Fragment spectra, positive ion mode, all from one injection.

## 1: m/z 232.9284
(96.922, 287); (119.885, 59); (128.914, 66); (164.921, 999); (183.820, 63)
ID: Reads as inorganic or metal-containing ion. A better scan would help confirm this. RT = 0.6 min

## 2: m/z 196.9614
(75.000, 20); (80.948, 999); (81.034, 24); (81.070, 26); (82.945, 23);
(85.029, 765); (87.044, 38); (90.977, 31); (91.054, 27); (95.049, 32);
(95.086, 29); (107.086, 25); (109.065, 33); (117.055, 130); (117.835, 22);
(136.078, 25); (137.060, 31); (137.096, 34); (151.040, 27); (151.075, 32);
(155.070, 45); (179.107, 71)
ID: Not annotated. RT = 0.6 min

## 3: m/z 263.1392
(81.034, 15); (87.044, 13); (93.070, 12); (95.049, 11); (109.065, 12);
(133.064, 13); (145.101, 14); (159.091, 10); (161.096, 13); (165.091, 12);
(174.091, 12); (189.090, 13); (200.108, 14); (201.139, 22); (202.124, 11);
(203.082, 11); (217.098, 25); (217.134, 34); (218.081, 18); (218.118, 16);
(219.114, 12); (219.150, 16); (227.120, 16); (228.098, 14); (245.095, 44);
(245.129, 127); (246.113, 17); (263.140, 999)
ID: Tentative composition C14H19N2O3+. RT = 2.7 min.
Peak formulas, by exact mass: 81.034 C5H5O+; 87.044 C4H7O2+; 93.070 C7H9+; 95.049 C6H7O+; 109.065 C7H9O+; 133.064 C9H9O+; 145.101 C11H13+; 159.091 C10H11N2+; 161.096 C11H13O+; 165.091 C10H13O2+ (C4H6N2O lost); 174.091 C11H12NO+ (C3H7NO2 lost); 201.139 C13H17N2+ (CH2O3 lost); 202.124 C13H16NO+ (CH3NO2 lost); 203.082 C11H11N2O2+ (C3H8O lost); 217.098 C12H13N2O2+ (C2H6O lost); 217.134 C13H17N2O+ (CH2O2 lost); 218.081 C12H12NO3+ (C2H7N lost); 218.118 C13H16NO2+ (CH3NO lost); 219.114 C12H15N2O2+ (C2H4O lost); 219.150 C13H19N2O+ (CO2 lost); 245.129 C14H17N2O2+ (H2O lost); 246.113 C14H16NO3+ (NH3 lost); 263.140 C14H19N2O3+ precursor

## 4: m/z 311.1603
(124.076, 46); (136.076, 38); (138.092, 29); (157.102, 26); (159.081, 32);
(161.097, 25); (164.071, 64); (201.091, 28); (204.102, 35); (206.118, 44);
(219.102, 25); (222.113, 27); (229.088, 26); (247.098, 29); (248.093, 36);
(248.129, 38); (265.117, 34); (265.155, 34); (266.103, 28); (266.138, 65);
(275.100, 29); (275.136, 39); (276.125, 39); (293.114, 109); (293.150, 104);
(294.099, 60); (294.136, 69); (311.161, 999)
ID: Tentative composition C15H23N2O5+. RT = 3.3 min.
Peak formulas, by exact mass: 124.076 C7H10NO+; 136.076 C8H10NO+; 138.092 C8H12NO+; 157.102 C12H13+; 159.081 C11H11O+; 161.097 C11H13O+; 164.071 C9H10NO2+; 201.091 C13H13O2+; 204.102 C12H14NO2+; 206.118 C12H16NO2+; 219.102 C13H15O3+ (C2H8N2O2 lost); 222.113 C12H16NO3+ (C3H7NO2 lost); 247.098 C14H15O4+ (CH8N2O lost); 248.093 C13H14NO4+ (C2H9NO lost); 265.155 C14H21N2O3+ (CH2O2 lost); 266.103 C13H16NO5+ (C2H7N lost); 293.150 C15H21N2O4+ (H2O lost); 311.161 C15H23N2O5+ precursor

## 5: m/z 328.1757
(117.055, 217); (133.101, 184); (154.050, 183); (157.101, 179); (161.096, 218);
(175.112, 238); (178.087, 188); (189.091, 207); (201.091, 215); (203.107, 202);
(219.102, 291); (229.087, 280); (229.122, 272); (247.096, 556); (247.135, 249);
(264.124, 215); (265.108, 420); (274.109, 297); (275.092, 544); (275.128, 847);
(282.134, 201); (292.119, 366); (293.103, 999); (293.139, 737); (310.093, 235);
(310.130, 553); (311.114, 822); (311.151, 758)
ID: The ion is C16H26NO6+. RT = 3.5 min.
Peak formulas, by exact mass: 117.055 C5H9O3+; 133.101 C10H13+; 154.050 C7H8NO3+; 157.101 C12H13+; 161.096 C11H13O+; 175.112 C12H15O+; 178.087 C10H12NO2+; 201.091 C13H13O2+; 203.107 C13H15O2+; 219.102 C13H15O3+; 229.087 C14H13O3+ (C2H13NO3 lost); 229.122 C15H17O2+ (CH9NO4 lost); 247.096 C14H15O4+ (C2H11NO2 lost); 264.124 C14H18NO4+ (C2H8O2 lost); 275.128 C16H19O4+ (2 H2O + NH3 lost); 282.134 C14H20NO5+ (C2H6O lost); 293.139 C16H21O5+ (H2O + NH3 lost)

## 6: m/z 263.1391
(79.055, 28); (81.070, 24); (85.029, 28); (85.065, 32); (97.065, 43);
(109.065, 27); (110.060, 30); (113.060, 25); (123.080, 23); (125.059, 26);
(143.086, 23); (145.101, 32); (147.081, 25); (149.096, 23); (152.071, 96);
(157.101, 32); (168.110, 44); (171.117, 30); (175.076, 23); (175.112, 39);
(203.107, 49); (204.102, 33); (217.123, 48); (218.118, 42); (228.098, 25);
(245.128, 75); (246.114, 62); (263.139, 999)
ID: C14H19N2O3+; most likely C14H18N2O3 as [M+H]+. No structure assigned. RT = 4.2 min.
Candidates for C14H18N2O3 [M+H]+, with the chance of each: Reposal, CCC1(C2=CC3CCC(C2)C3)C(=O)NC(=O)NC1=O (46%); not listed (54%)
Peak formulas, by exact mass: 79.055 C6H7+; 81.070 C6H9+; 85.029 C4H5O2+; 85.065 C5H9O+; 97.065 C6H9O+; 109.065 C7H9O+; 110.060 C6H8NO+; 113.060 C6H9O2+; 123.080 C8H11O+; 125.059 C7H9O2+; 143.086 C11H11+; 145.101 C11H13+; 147.081 C10H11O+; 149.096 C10H13O+; 152.071 C8H10NO2+; 157.101 C12H13+; 171.117 C13H15+ (CH4N2O3 lost); 175.076 C11H11O2+ (C3H8N2O lost); 175.112 C12H15O+ (C2H4N2O2 lost); 203.107 C13H15O2+ (CH4N2O lost); 204.102 C12H14NO2+ (C2H5NO lost); 218.118 C13H16NO2+ (CH3NO lost); 245.128 C14H17N2O2+ (H2O lost); 263.139 C14H19N2O3+ precursor

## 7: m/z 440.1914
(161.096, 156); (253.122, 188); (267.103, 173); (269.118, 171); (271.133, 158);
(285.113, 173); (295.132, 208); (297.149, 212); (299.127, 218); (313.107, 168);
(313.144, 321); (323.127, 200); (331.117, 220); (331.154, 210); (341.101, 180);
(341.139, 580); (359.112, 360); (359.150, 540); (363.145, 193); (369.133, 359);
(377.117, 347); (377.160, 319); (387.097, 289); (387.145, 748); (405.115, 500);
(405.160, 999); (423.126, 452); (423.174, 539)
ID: C21H30NO9+; most likely C21H26O9 as [M+NH4]+. No structure assigned. RT = 4.5 min.
Peak formulas, by exact mass: 161.096 C11H13O+; 271.133 C17H19O3+; 295.132 C19H19O3+; 297.149 C19H21O3+; 299.127 C18H19O4+; 313.107 C18H17O5+; 313.144 C19H21O4+; 323.127 C20H19O4+; 331.117 C18H19O6+; 331.154 C19H23O5+; 341.101 C19H17O6+ (C2H13NO3 lost); 341.139 C20H21O5+ (CH9NO4 lost); 359.112 C19H19O7+ (C2H11NO2 lost); 359.150 C20H23O6+ (CH7NO3 lost); 363.145 C19H23O7+ (C2H7NO2 lost); 369.133 C21H21O6+ (H9NO3 lost); 377.160 C20H25O7+ (CH5NO2 lost); 387.145 C21H23O7+ (2 H2O + NH3 lost)

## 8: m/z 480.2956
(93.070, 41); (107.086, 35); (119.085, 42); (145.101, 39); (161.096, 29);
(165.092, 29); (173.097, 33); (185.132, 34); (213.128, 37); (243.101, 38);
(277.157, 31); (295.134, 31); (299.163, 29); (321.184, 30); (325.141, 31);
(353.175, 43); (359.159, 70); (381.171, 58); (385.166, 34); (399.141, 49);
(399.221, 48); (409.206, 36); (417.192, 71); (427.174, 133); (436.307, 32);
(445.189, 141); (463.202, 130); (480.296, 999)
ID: Tentative composition C26H42NO7+. RT = 6.0 min

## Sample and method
Source given for the study: environmental samples
Acquired on: Q Exactive
This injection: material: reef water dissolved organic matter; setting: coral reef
Study: Moorea2021 Diel PearlJam Recharge
Keywords: Coral reefs, DOM
